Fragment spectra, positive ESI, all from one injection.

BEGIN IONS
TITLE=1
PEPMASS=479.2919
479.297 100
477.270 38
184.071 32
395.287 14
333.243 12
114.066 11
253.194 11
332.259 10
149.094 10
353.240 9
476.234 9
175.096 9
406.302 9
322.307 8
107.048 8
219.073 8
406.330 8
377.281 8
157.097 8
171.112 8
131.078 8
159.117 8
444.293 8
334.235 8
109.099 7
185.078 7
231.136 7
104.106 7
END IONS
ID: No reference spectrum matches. No confident formula. Fragments with one fitting formula: 159.117 C12H15+, 104.106 C5H14NO+. Often a marker: 104.106 (choline); isomers are possible. It comes off at 5.3 min.

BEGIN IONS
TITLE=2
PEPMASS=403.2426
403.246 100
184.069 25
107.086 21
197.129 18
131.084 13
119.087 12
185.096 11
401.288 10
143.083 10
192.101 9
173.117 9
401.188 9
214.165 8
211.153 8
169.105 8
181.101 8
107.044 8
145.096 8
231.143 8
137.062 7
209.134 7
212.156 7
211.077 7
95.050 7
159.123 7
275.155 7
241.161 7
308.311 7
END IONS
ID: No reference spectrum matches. No confident formula. Fragments with one fitting formula: 145.096 C6H13N2O2+, 107.086 C8H11+, 95.050 C6H7O+. It comes off at 5.5 min.

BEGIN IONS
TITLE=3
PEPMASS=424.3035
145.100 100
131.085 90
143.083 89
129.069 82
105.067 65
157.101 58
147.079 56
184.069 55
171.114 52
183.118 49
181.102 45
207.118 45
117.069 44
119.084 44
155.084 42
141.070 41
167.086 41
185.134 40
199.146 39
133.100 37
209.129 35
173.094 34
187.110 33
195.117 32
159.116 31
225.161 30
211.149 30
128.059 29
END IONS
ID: Best ion formula, uncertain: C24H42NO5+. It comes off at 5.8 min.
Fragment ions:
117.069 C9H9+
129.069 C10H9+
131.085 C10H11+
133.100 C10H13+
141.070 C11H9+
145.100 C11H13+
157.101 C12H13+
159.116 C12H15+
167.086 C13H11+
181.102 C14H13+
183.118 C14H15+
187.110 C13H15O+
195.117 C15H15+
199.146 C15H19+
207.118 C16H15+
211.149 C16H19+
225.161 C17H21+

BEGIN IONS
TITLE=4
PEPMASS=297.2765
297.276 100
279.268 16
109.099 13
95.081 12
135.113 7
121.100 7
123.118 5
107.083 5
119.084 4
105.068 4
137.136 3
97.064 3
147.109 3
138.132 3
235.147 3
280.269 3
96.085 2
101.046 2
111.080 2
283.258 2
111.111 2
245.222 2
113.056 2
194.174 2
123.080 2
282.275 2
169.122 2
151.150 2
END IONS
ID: Best ion formula, uncertain: C19H37O2+. It comes off at 6.7 min.

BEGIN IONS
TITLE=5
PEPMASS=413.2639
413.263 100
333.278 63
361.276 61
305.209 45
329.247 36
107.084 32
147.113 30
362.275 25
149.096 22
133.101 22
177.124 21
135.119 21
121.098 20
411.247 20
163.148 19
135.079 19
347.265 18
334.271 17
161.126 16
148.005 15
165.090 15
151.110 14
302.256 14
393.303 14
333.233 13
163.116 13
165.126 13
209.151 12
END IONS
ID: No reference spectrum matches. No confident formula. Fragments with one fitting formula: 163.148 C12H19+, 133.101 C10H13+. It comes off at 6.8 min.

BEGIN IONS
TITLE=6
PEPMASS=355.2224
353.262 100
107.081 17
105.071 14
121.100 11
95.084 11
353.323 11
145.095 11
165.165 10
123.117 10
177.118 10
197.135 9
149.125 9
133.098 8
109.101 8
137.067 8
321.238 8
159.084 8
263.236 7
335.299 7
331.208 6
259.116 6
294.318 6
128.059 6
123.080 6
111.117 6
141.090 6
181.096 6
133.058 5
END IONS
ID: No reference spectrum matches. No confident formula. Fragments with one fitting formula: 123.117 C9H15+, 111.117 C8H15+, 109.101 C8H13+. It comes off at 7.1 min.

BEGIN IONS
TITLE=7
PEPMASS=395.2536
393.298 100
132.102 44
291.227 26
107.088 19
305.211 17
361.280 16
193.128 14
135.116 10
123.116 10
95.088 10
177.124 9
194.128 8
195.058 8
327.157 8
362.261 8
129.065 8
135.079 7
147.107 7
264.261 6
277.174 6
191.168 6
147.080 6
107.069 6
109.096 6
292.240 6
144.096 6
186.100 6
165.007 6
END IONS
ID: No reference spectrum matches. No confident formula. Fragments with one fitting formula: 107.069 C4H11O3+. It comes off at 7.6 min.

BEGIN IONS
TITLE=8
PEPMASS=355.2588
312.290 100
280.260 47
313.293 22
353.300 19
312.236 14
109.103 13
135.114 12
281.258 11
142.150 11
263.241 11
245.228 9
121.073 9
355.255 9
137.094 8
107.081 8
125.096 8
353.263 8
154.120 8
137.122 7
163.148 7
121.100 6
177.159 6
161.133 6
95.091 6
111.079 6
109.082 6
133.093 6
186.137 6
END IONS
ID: Best ion formula, uncertain: C24H35O2+. Possibly formed in the source. Some main peaks are unassigned, so the spectrum may be mixed. It comes off at 7.6 min.

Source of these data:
Source given for the study: animalia
Acquired on: maXis
Preparation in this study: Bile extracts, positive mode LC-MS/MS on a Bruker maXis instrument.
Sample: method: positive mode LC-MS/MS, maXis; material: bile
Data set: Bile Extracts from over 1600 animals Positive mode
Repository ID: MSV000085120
